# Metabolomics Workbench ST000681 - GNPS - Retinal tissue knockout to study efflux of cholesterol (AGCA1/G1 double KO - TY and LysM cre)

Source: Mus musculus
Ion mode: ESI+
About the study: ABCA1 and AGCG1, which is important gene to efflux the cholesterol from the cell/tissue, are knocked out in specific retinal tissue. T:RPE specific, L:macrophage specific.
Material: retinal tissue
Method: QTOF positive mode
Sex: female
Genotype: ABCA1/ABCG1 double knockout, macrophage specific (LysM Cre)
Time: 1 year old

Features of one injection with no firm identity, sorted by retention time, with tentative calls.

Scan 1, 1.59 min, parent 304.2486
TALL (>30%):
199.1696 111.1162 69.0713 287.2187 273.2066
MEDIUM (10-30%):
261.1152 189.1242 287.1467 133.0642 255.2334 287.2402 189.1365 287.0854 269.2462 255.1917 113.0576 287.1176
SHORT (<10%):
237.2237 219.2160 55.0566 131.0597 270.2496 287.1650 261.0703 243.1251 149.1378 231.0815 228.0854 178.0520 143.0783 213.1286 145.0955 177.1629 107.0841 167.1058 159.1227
Ion formula probably C16H34NO4+.

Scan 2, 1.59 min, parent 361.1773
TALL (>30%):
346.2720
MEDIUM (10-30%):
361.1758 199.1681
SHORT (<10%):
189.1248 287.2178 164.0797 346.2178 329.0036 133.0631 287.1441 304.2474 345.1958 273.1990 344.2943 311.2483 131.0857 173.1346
Ion formula probably C22H26NaO3+. Another ion of the same compound would help confirm this. Much of the strong signal is not assigned to this ion.

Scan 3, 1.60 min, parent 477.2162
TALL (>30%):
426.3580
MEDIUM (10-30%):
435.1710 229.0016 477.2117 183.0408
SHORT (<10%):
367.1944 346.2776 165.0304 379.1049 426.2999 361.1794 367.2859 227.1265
Ion formula probably C22H39O7P2+. This scan alone may not settle the call. Much of the strong signal is not assigned to this ion.

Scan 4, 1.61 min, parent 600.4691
TALL (>30%):
600.4671 [precursor]
MEDIUM (10-30%):
415.2540 [C18H39O10+] 533.3455 535.2818
SHORT (<10%):
133.0855 [C6H13O3+] 177.1118 [C8H17O4+] 583.4420 [C30H63O10+ (loss of NH3)] 89.0600 [C4H9O2+] 535.3950 221.1378 [C10H21O5+] 371.2278 [C16H35O9+] 426.3556 327.2025 598.5583 265.1636 529.3271 435.1703
Likely Polidocanol, CCCCCCCCCCCCOCCOCCOCCOCCOCCOCCOCCOCCOCCO or a close isomer (C30H62O10, [M+NH4]+).
Structure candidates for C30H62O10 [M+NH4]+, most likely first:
- Polidocanol, CCCCCCCCCCCCOCCOCCOCCOCCOCCOCCOCCOCCOCCO, p=0.71
- none of these, p=0.29

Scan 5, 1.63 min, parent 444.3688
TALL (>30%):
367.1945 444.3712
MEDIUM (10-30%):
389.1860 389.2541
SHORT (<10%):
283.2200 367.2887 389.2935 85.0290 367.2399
Ion formula probably C25H50NO5+. This scan alone may not settle the call. Much of the strong signal is not assigned to this ion.

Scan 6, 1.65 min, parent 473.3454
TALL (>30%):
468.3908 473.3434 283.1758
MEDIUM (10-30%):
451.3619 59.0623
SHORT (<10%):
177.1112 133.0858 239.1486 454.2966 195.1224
Ion formula probably C24H50NaO7+.

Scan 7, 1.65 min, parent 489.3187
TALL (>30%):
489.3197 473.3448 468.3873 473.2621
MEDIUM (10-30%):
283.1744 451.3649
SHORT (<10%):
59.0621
The ion is C29H45O6+. Possibly formed in the source. Much of the strong signal is not assigned to this ion.

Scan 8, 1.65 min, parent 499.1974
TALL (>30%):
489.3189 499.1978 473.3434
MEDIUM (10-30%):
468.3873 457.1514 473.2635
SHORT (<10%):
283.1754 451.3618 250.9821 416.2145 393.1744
Ion formula probably C22H38NaO7P2+. Another ion of the same compound would help confirm this. Much of the strong signal is not assigned to this ion.

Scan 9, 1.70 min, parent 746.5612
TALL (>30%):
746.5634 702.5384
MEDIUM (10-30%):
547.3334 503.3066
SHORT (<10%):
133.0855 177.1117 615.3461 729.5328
Ion formula probably C37H80NO13+. This scan alone may not settle the call.

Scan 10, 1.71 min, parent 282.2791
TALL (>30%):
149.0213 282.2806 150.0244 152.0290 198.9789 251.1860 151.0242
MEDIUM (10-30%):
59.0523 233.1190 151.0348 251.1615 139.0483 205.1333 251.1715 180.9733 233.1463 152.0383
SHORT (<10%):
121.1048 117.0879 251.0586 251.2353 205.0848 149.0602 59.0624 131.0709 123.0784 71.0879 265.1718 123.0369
Ion formula probably C18H36NO+. Much of the strong signal is not assigned to this ion.

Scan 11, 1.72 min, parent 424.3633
TALL (>30%):
239.1485 [C10H23O6+] 424.3634 [precursor] 407.3363 [C22H47O6+ (loss of NH3)]
MEDIUM (10-30%):
133.0856 89.0600
SHORT (<10%):
177.1112 407.2542 195.1216 151.0946
Likely Laureth-5, CCCCCCCCCCCCOCCOCCOCCOCCOCCO or a close isomer (C22H46O6, [M+NH4]+). Class: Organooxygen compounds.
Structure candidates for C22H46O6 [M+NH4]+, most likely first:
- Laureth-5, CCCCCCCCCCCCOCCOCCOCCOCCOCCO, p=0.78
- CCCCCCCCCCC(C)OCCOCCOCCOCCOCCO, p=0.04
- none of these, p=0.18

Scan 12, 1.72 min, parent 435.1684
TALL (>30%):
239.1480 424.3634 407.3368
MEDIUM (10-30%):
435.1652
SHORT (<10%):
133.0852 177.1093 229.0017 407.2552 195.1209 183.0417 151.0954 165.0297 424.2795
Ion formula probably C19H33O7P2+. This scan alone may not settle the call. Much of the strong signal is not assigned to this ion.

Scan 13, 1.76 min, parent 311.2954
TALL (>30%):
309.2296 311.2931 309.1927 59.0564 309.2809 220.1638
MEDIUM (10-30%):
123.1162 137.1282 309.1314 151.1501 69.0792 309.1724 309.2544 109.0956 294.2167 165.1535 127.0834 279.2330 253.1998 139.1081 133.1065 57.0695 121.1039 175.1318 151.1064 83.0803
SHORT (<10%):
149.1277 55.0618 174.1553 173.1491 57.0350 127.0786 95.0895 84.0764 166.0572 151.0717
Ion formula probably C20H39O2+. Much of the strong signal is not assigned to this ion.

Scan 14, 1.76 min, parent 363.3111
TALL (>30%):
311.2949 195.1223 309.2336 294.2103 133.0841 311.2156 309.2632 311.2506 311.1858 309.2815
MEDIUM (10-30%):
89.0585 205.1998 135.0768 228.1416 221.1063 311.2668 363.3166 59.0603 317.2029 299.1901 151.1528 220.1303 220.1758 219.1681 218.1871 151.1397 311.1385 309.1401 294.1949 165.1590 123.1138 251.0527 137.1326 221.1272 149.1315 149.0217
The ion is C20H43O5+. This scan alone may not settle the call. Much of the strong signal is not assigned to this ion.

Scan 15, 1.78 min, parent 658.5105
TALL (>30%):
658.5090 [precursor] 614.4842
MEDIUM (10-30%):
459.2795 [C20H43O11+] 415.2544 [C18H39O10+]
SHORT (<10%):
133.0850 [C6H13O3+] 177.1108 [C8H17O4+] 641.4806 [C33H69O11+ (loss of NH3)] 89.0594 [C4H9O2+] 221.1367 [C10H21O5+] 532.3371 371.2284 535.2679 597.4611 656.4140 265.1647 327.2015
Ion formula probably C33H72NO11+. This scan alone may not settle the call.
Structure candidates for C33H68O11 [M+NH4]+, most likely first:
- CCCCCCCCCCCC(C)OCCOCCOCCOCCOCCOCCOCCOCCOCCOCCO, p=0.18
- C13-Alcohol-10-ethoxylate, CCCCCCCCCCCCCOCCOCCOCCOCCOCCOCCOCCOCCOCCOCCO, p=0.07
- none of these, p=0.75
